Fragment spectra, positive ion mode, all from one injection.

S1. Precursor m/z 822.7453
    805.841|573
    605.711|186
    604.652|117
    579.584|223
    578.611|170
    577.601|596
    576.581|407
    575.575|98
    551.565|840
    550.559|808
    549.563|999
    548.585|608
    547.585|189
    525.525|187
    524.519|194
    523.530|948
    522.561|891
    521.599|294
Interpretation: Best ion formula, uncertain: C51H98NO6+. The selected precursor is its M+2 isotope peak. RT 27.2 min.

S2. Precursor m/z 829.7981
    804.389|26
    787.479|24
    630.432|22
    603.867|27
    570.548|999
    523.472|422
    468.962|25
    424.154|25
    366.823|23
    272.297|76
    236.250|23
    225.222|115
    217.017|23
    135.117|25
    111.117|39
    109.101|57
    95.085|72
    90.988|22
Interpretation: Small ions: 109.101 C8H13+, 95.085 C7H11+. No confident formula. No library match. RT 27.6 min.

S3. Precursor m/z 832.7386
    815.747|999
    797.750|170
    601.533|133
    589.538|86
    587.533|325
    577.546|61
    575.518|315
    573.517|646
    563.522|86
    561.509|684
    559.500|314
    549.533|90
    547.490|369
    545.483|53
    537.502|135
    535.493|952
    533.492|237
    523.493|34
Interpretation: Best ion formula, uncertain: C52H98NO6+. RT 27.0 min.

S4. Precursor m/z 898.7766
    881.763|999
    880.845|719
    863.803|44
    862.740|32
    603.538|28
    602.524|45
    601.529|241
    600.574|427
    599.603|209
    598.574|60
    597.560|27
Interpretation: Best ion formula, uncertain: C57H102NO6+. The selected precursor is its M+2 isotope peak. RT 26.9 min.

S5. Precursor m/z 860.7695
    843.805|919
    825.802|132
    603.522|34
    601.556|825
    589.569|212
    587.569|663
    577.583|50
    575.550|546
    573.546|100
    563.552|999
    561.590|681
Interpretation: Best ion formula, uncertain: C54H102NO6+. A better scan would help confirm this. RT 27.5 min.

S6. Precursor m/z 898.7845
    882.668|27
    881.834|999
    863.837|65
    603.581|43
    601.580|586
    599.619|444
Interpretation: Ion formula C57H104NO6+; adduct and structure open. A better scan would help confirm this. RT 27.3 min.

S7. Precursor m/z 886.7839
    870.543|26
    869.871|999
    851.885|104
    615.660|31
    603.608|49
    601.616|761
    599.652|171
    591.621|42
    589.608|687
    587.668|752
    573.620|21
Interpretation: Best ion formula, uncertain: C56H104NO6+. RT 27.5 min.

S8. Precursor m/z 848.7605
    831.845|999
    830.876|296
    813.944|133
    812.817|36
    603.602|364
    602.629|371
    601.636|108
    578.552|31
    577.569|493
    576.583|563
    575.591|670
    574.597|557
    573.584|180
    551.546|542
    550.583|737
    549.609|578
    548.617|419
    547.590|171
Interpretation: Ion formula C53H100NO6+; adduct and structure open. The selected precursor is its M+2 isotope peak. RT 27.2 min.

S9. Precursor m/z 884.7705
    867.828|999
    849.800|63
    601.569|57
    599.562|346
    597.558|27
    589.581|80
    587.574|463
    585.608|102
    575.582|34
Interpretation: Best ion formula, uncertain: C56H102NO6+. Some main peaks are unassigned, so the spectrum may be mixed. RT 27.1 min.

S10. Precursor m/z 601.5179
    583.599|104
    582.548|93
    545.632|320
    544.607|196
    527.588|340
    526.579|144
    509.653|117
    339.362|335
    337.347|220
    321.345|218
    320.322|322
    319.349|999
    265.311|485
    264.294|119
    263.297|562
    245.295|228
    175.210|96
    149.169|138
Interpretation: Best ion formula, uncertain: C39H69O4+. A better scan would help confirm this. RT 27.4 min.

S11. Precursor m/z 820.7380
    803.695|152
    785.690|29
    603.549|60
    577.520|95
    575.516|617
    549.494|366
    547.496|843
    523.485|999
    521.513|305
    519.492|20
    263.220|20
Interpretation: Ion formula C51H98NO6+; adduct and structure open. A better scan would help confirm this. RT 27.3 min.

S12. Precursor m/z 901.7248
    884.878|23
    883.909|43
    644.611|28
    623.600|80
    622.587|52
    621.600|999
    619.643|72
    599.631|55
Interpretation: Best ion formula, uncertain: C57H98NaO6+. RT 26.9 min.
Assigned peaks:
- m/z 621.600 C44H77O+
- m/z 623.600 C40H79O4+

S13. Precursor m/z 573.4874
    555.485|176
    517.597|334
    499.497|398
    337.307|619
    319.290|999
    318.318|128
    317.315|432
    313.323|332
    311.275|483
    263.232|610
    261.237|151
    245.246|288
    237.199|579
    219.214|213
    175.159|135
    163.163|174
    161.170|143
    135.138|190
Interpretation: Best ion formula, uncertain: C37H65O4+. RT 26.8 min.

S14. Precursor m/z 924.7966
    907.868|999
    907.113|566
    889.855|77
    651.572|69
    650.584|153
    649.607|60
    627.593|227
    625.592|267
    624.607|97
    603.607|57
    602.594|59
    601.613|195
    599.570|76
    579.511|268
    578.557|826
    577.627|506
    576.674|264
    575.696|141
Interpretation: Ion formula C59H106NO6+; adduct and structure open. A better scan would help confirm this. Some main peaks are unassigned, so the spectrum may be mixed. RT 27.4 min.

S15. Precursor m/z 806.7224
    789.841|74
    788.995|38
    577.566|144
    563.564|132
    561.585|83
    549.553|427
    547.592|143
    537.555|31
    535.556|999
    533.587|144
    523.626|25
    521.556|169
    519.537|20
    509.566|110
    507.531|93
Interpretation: Ion formula C50H96NO6+; adduct and structure open. A better scan would help confirm this. RT 27.1 min.

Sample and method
Instrument: LTQ Velos ETD
Run type: pooled QC
Method: LC-MS/MS lipidomics positive mode
Data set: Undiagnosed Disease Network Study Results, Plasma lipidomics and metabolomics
